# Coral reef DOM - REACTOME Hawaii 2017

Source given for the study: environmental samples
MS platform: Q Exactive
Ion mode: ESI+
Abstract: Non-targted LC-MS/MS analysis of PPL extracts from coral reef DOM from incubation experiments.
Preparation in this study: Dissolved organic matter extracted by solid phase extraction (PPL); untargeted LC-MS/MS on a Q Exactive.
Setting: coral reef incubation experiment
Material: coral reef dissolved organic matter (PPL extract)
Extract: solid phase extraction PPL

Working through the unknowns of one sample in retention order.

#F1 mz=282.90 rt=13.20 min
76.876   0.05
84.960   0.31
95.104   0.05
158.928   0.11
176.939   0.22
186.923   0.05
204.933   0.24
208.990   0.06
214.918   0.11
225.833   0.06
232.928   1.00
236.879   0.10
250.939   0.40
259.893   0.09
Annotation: Reads as inorganic or metal-containing ion. Confidence 0.80.

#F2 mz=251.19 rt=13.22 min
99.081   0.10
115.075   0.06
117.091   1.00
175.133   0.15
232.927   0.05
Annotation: No formula scored well. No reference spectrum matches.

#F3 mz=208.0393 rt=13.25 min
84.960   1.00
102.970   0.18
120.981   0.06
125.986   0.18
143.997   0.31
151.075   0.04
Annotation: Probably not a sample metabolite as such: calcium adduct ion, CaC7H10N3O2+. Confidence 0.80.

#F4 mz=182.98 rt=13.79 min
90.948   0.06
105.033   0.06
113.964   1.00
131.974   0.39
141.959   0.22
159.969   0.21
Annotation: Reads as inorganic or metal-containing ion. Confidence 0.80.

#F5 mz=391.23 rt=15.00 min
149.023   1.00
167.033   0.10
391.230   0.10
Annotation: No formula scored well. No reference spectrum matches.
